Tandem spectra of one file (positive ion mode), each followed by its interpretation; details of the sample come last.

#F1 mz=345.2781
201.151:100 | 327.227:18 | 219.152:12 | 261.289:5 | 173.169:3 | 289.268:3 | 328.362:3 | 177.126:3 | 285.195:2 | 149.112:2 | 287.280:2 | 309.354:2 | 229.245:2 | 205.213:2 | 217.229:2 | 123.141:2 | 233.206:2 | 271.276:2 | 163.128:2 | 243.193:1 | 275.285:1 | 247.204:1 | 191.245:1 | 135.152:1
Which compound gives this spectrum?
Ion formula probably C23H37O2+. This scan alone may not settle the call. Much of the strong signal is not assigned to this ion. RT = 28.3 min

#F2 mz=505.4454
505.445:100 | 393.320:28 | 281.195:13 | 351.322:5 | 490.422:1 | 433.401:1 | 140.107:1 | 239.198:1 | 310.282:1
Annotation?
Candidate ion formulas, none certain: C29H61O6+ (score 0.47, explains 70%). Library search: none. RT = 28.4 min

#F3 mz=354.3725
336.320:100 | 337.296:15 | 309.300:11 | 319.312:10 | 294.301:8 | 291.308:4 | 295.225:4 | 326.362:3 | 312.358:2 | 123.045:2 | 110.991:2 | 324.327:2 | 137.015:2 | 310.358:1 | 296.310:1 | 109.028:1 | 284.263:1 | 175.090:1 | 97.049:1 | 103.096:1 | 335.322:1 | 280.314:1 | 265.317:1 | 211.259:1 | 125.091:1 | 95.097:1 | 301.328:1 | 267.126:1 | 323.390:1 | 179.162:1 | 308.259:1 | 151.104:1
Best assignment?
Ion formula probably C23H48NO+. This scan alone may not settle the call. Much of the strong signal is not assigned to this ion. RT = 28.5 min

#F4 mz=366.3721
366.372:100 (C24H48NO+ (precursor)) | 349.348:41 (C24H45O+ loss of NH3) | 109.101:31 (C8H13+) | 97.101:29 (C7H13+) | 123.117:28 (C9H15+) | 111.117:27 (C8H15+) | 283.283:20 | 137.132:19 (C10H17+) | 269.266:18 | 95.085:18 (C7H11+) | 254.248:16 (C16H32NO+) | 227.220:16 | 198.185:16 (C12H24NO+) | 297.297:16 | 212.201:15 (C13H26NO+) | 241.235:15 | 240.231:15 (C15H30NO+) | 226.216:15 (C14H28NO+) | 151.148:13 (C11H19+) | 255.251:13 | 268.263:13 (C17H34NO+ loss of C7H14) | 125.132:13 (C9H17+) | 184.169:12 (C11H22NO+) | 213.204:11 | 282.279:11 (C18H36NO+ loss of C6H12) | 296.296:11 (C19H38NO+ loss of C5H10) | 170.154:11 (C10H20NO+) | 311.313:10 | 149.132:10 (C11H17+) | 310.309:9 (C20H40NO+ loss of C4H8) | 191.179:8 (C14H23+) | 156.138:7 (C9H18NO+) | 165.163:7 (C12H21+) | 163.148:7 (C12H19+) | 199.188:7 | 185.172:7
What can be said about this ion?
C24H48NO+; most likely C24H47NO as [M+H]+. No structure assigned. Estimated probability 0.94. RT = 28.5 min

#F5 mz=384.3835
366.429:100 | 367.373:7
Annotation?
Ion formula probably C24H50NO2+. This scan alone may not settle the call. Much of the strong signal is not assigned to this ion. RT = 28.5 min

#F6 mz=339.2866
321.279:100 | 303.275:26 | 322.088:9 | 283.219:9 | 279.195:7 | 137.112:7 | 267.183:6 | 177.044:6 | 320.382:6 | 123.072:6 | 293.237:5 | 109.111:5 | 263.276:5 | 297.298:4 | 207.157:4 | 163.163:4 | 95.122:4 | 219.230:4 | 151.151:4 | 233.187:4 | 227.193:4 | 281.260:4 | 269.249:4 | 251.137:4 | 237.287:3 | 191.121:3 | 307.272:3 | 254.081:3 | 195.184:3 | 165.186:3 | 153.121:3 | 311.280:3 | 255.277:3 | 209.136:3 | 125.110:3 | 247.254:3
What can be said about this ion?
Composition C19H40NaO3+; not identified further. Another ion of the same compound would help confirm this. RT = 28.6 min

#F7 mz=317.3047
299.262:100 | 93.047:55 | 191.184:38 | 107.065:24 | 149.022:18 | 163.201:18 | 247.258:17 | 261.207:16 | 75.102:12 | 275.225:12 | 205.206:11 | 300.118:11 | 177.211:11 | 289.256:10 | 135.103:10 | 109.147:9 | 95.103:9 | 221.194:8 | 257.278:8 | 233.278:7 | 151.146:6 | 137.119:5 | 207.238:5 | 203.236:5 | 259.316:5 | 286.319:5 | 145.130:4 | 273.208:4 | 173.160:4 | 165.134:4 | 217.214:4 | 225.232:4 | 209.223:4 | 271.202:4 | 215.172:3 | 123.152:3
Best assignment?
Composition C19H41O3+; not identified further. This scan alone may not settle the call. Much of the strong signal is not assigned to this ion. RT = 28.6 min

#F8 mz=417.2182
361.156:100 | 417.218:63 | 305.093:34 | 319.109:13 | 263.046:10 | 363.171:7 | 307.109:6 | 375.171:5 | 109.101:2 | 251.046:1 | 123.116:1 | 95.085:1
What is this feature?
Mass differences fit C4H8 to 361.156. Candidate ion formulas, none certain: C24H34O4P+ (score 0.22, explains 100%). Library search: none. RT = 28.7 min

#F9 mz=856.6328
227.179:100 (C17H23+) | 199.114:61 | 839.675:13 | 838.636:12 | 769.590:11 | 331.230:6 | 359.278:5 (C20H39O5+) | 271.265:5 | 798.801:2 | 671.649:2 | 243.220:2 | 820.690:2 | 283.296:1 | 770.496:1 | 315.378:1 | 403.212:1 | 716.522:1 | 199.886:1 | 771.636:1
Which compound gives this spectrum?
[M+NH4]+ of C44H86O14; probably CCCCCCCCCCCC(=O)OCCOCCOCCOCCOCCOCCOCCOCCOCCOCCOCCOC(=O)CCCCCCCCC or a near isomer. This scan alone may not settle the call. Estimated probability 0.72. RT = 28.9 min.
Chance of each structure for C44H86O14 [M+NH4]+: CCCCCCCCCCCC(=O)OCCOCCOCCOCCOCCOCCOCCOCCOCCOCCOCCOC(=O)CCCCCCCCC 72%; something else 28%

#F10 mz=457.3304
195.138:100 (C12H19O2+) | 401.223:67 | 151.148:24 (C11H19+) | 247.169:23 (C16H23O2+) | 109.101:20 (C8H13+) | 200.164:17 | 139.075:16 (C8H11O2+) | 296.331:14 | 167.143:14 (C11H19O+) | 149.132:13 (C11H17+) | 123.117:13 (C9H15+) | 271.133:11 (C17H19O3+) | 135.080:10 (C9H11O+) | 345.161:9 | 149.059:8 (C9H9O2+) | 325.162:8 | 95.085:8 (C7H11+) | 125.096:7 (C8H13O+) | 163.148:7 (C12H19+) | 153.091:7 (C9H13O2+) | 438.431:7 | 340.355:7 | 121.101:6 (C9H13+) | 233.154:6 (C15H21O2+) | 181.085:5 (C10H13O3+) | 439.321:5 (C29H43O3+ loss of H2O) | 191.143:5 (C13H19O+) | 246.102:5 | 137.095:5 (C9H13O+) | 253.144:5 (C14H21O4+) | 106.897:5 | 154.122:5 | 195.098:4 | 111.115:4 | 411.325:4 (C28H43O2+ loss of CH2O2) | 249.148:4 (C15H21O3+)
Best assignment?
Ion formula probably C29H45O4+. This spectrum alone may not be enough to confirm it. Estimated probability 0.55. RT = 28.9 min

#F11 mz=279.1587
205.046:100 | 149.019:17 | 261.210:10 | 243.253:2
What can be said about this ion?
Ion formula probably C16H23O4+. Much of the strong signal is not assigned to this ion. RT = 29.0 min

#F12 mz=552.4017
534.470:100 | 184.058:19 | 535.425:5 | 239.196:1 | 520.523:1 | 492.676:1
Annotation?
Ion formula probably C28H59NO7P+. Much of the strong signal is not assigned to this ion. RT = 29.0 min

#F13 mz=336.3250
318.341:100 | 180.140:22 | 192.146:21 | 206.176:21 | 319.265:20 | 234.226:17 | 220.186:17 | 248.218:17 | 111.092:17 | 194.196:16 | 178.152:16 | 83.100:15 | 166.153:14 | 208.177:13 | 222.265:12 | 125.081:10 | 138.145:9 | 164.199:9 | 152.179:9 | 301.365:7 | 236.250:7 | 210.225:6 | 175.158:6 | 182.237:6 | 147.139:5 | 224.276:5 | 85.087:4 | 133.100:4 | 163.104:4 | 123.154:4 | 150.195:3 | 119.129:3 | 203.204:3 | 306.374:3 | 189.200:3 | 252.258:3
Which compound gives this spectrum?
Composition C22H42NO+; not identified further. This scan alone may not settle the call. Much of the strong signal is not assigned to this ion. RT = 29.2 min

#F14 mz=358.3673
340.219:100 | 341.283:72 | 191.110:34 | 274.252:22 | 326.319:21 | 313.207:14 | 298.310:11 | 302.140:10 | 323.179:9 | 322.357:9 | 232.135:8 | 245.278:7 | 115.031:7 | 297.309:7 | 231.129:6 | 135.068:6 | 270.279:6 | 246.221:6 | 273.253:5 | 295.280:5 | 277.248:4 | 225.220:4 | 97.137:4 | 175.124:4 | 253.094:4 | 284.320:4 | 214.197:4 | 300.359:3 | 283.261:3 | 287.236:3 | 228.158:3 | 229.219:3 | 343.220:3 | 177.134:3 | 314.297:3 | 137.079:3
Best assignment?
Ion formula probably C22H48NO2+. RT = 29.3 min

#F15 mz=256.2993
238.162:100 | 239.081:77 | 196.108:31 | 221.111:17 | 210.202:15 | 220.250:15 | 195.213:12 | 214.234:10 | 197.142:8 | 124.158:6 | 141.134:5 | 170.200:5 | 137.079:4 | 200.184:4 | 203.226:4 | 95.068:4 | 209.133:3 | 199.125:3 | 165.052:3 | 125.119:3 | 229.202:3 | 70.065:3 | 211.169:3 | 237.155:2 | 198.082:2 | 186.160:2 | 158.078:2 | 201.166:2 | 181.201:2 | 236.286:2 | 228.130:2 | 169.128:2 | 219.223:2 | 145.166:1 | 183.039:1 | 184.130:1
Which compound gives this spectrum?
Ion formula probably C17H38N+. Much of the strong signal is not assigned to this ion. RT = 29.3 min

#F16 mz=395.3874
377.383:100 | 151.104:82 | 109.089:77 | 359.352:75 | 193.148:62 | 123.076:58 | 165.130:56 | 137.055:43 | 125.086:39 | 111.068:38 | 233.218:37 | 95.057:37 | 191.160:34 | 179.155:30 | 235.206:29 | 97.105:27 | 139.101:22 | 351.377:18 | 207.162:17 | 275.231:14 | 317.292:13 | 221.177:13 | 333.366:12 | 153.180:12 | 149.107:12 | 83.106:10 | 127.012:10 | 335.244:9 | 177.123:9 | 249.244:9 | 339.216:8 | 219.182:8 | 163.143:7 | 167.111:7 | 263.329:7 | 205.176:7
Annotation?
Composition C26H51O2+; not identified further. This scan alone may not settle the call. Much of the strong signal is not assigned to this ion. RT = 29.4 min

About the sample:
Organism: Homo sapiens
Mass spectrometer: LTQ Orbitrap Velos
Preparation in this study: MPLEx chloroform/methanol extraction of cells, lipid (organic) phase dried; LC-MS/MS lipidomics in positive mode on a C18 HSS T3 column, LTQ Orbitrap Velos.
Sample metadata: treatment: mock infection (control); material: primary lung fibroblasts; method: lipidomics LC-MS/MS, HSST3 column, positive mode; time: 48 h
Study: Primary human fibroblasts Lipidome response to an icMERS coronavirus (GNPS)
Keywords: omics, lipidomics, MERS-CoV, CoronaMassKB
